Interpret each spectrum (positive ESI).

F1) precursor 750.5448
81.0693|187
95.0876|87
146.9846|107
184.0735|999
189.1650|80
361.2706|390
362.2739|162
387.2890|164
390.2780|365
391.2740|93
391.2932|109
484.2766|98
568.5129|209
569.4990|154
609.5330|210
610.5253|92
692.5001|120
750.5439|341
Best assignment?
Best ion formula, uncertain: C43H77NO7P+. Class: Glycerophospholipids. RT = 14.2 min.
Peaks:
- 750.5439 precursor
- 692.5001 C40H71NO6P+ (loss of C3H6O)
- 569.4990 C41H63N+•
- 568.5129 C38H66NO2+
- 387.2890 C25H39O3+
- 189.1650 C14H21+
- 184.0735 C5H15NO4P+
- 146.9846 C4H4O4P+
- 81.0693 C6H9+

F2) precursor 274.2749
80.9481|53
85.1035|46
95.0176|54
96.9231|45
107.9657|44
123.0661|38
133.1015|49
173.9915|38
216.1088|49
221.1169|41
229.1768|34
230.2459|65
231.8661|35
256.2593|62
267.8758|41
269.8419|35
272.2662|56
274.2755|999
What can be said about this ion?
Best ion formula, uncertain: C16H36NO2+. RT = 14.2 min

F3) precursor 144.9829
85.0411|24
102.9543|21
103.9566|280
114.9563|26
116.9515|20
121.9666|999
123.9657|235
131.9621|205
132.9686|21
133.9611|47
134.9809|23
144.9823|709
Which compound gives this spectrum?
Reads as inorganic or metal-containing ion. RT = 14.3 min

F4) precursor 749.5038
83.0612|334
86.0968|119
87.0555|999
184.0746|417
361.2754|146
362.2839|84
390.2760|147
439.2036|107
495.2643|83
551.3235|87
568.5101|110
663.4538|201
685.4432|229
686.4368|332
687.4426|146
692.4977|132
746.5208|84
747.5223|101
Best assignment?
Low-mass fragments fit 87.0555 C3H7N2O+, 86.0968 C5H12N+, 83.0612 C4H7N2+. No formula scored well. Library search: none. RT = 14.4 min

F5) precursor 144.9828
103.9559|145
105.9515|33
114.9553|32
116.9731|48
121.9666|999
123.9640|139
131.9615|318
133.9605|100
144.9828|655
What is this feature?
Reads as inorganic or metal-containing ion. RT = 14.3 min

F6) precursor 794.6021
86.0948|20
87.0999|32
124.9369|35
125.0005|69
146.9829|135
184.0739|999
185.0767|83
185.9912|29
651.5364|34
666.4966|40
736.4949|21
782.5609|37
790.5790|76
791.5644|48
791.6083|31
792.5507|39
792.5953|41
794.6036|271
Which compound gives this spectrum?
Best ion formula, uncertain: C46H85NO7P+. RT = 14.3 min.
Peaks:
- 794.6036 precursor
- 184.0739 C5H15NO4P+
- 125.0005 C2H6O4P+

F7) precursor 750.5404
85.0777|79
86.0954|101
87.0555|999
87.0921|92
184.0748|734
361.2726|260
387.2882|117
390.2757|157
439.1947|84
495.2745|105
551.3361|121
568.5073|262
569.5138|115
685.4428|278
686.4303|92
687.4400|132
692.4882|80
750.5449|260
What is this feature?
Best ion formula, uncertain: C43H77NO7P+. A better scan would help confirm this. RT = 14.4 min

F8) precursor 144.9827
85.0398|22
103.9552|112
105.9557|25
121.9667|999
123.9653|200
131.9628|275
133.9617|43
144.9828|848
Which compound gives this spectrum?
Reads as inorganic or metal-containing ion. RT = 14.6 min

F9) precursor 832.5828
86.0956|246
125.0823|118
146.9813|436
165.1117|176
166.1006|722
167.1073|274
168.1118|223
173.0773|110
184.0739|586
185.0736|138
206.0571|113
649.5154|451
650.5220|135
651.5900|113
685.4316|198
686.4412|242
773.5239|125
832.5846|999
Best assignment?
Tentatively the lipid PC 40:7 (C48H82NO8P, [M+H]+). A better scan would help confirm this. RT = 14.4 min.
Peaks:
- 832.5846 precursor
- 206.0571 C7H13NO4P+
- 184.0739 C5H15NO4P+
- 167.1073 C10H15O2+
- 165.1117 C7H17O4+
- 86.0956 C5H12N+

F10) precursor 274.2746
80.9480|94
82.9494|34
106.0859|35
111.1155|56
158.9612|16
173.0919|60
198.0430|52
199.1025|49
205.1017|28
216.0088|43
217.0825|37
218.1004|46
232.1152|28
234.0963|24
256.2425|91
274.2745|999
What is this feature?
Best ion formula, uncertain: C16H36NO2+. RT = 14.1 min

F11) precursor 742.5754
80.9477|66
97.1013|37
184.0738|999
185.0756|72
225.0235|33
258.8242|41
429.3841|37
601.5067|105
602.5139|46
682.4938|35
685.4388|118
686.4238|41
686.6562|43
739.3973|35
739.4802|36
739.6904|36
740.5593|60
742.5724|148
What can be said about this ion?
Likely formula C42H80NO7P ([M+H]+, ion C42H81NO7P+). Class: Glycerophospholipids. RT = 14.3 min.
Peaks:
- 742.5724 precursor
- 184.0738 C5H15NO4P+

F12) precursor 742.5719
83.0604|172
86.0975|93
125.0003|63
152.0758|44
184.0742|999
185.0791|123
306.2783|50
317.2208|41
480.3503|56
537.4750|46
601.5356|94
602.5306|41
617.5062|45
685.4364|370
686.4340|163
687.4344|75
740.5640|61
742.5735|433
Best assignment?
Tentatively the lipid PC O-34:3 (C42H80NO7P, [M+H]+). RT = 14.3 min.
Peaks:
- 742.5735 precursor
- 617.5062 C39H70O3P+
- 602.5306 C35H73NO4P+
- 601.5356 C36H74O4P+
- 306.2783 C20H36NO+
- 184.0742 C5H15NO4P+
- 125.0003 C2H6O4P+
- 86.0975 C5H12N+

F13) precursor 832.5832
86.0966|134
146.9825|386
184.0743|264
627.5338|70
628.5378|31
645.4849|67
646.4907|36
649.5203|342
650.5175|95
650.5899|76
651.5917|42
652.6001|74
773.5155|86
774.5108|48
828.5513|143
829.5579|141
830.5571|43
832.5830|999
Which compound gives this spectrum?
Best ion formula, uncertain: C48H83NO8P+. Class: Glycerophospholipids. A better scan would help confirm this. RT = 14.6 min.
Peaks:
- 832.5830 precursor
- 774.5108 C44H73NO8P+ (loss of C4H10)
- 773.5155 C45H74O8P+ (loss of C3H9N)
- 651.5917 C41H79O5+
- 645.4849 C36H70O7P+
- 627.5338 C41H71O4+
- 184.0743 C5H15NO4P+
- 86.0966 C5H12N+

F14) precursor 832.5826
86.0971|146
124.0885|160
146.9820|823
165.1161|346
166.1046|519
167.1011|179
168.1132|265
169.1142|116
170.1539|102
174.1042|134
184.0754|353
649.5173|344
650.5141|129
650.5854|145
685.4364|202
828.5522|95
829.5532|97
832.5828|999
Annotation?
Best ion formula, uncertain: C48H83NO8P+. A better scan would help confirm this. RT = 14.4 min

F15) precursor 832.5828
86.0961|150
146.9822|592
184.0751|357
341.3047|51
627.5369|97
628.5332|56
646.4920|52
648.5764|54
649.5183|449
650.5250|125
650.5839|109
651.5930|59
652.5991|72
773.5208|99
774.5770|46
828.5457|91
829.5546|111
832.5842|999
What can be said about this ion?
Best ion formula, uncertain: C48H83NO8P+. A better scan would help confirm this. RT = 14.5 min.
Peaks:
- 832.5842 precursor
- 774.5770 C46H81NO6P+ (loss of C2H2O2)
- 651.5930 C41H79O5+
- 628.5332 C40H70NO4+
- 627.5369 C41H71O4+
- 341.3047 C21H41O3+
- 86.0961 C5H12N+

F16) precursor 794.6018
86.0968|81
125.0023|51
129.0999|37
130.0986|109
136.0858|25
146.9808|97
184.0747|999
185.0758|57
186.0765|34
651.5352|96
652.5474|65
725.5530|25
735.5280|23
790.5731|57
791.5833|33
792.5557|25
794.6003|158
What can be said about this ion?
Likely formula C46H84NO7P ([M+H]+, ion C46H85NO7P+). Class: Glycerophospholipids. A better scan would help confirm this. RT = 14.5 min.
Peaks:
- 794.6003 precursor
- 652.5474 C39H75NO4P+
- 184.0747 C5H15NO4P+
- 86.0968 C5H12N+

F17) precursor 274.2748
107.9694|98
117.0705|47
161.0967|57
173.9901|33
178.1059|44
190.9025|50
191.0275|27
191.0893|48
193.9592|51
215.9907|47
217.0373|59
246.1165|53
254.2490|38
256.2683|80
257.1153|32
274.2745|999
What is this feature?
Best ion formula, uncertain: C16H36NO2+. A better scan would help confirm this. RT = 14.3 min

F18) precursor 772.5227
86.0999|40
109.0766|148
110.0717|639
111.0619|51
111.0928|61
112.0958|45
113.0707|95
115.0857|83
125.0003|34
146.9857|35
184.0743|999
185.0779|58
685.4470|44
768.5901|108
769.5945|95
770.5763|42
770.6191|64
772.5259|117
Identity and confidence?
Best ion formula, uncertain: C43H76NNaO7P+. A better scan would help confirm this. RT = 14.4 min

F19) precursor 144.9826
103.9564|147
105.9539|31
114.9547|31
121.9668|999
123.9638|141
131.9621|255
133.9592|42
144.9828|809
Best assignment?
Reads as inorganic or metal-containing ion. RT = 14.3 min

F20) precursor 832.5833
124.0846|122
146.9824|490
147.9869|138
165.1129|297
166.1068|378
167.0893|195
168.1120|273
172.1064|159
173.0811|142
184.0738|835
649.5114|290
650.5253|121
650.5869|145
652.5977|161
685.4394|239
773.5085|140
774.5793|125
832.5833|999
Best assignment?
Best ion formula, uncertain: C46H84NNaO8P+. RT = 14.4 min.
Peaks:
- 832.5833 precursor
- 773.5085 C43H75NaO8P+ (loss of C3H9N)
- 173.0811 C8H13O4+
- 166.1068 C6H16NO4+
- 165.1129 C7H17O4+
- 146.9824 C2H5NaO4P+

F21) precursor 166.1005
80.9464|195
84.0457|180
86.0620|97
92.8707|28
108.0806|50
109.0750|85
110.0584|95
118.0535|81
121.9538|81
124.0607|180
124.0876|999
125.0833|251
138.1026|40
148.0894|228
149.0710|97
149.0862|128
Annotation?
Mass differences fit H2O to 148.0894. Low-mass fragments fit 84.0457 C4H6NO+. No formula scored well. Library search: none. RT = 14.2 min

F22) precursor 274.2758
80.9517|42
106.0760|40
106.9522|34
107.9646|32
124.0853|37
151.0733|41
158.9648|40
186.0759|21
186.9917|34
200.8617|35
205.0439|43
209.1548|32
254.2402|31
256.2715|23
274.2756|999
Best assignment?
Best ion formula, uncertain: C16H36NO2+. A better scan would help confirm this. RT = 14.5 min

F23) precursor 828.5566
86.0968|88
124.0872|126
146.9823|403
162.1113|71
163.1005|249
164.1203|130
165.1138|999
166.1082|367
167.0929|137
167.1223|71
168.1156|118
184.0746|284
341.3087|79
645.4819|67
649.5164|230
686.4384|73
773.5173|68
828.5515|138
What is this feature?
Composition C48H79NO8P+; not identified further. A better scan would help confirm this. RT = 14.5 min

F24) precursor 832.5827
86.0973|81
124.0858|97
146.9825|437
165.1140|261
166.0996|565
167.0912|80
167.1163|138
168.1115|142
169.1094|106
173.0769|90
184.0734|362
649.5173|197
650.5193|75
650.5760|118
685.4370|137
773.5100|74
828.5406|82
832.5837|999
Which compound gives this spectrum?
Best ion formula, uncertain: C46H84NNaO8P+. RT = 14.4 min.
Peaks:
- 832.5837 precursor
- 773.5100 C43H75NaO8P+ (loss of C3H9N)
- 167.0912 C6H15O5+
- 146.9825 C2H5NaO4P+
- 86.0973 C5H12N+

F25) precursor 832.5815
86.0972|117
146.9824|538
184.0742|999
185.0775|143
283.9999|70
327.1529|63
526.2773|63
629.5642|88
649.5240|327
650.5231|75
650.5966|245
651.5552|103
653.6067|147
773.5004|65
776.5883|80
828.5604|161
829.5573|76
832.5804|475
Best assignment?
Best ion formula, uncertain: C46H84NNaO8P+. RT = 14.2 min.
Peaks:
- 653.6067 C41H81O5+
- 650.5231 C37H74NNaO4P+
- 649.5240 C43H69O4+
- 146.9824 C2H5NaO4P+
- 86.0972 C5H12N+

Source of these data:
Source: Homo sapiens
Mass spectrometer: maXis 4G
Preparation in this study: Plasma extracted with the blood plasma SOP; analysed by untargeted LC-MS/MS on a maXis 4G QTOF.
Material: blood plasma
Clinical group: healthy
Study: Nobel twin study blood plasma
Accession: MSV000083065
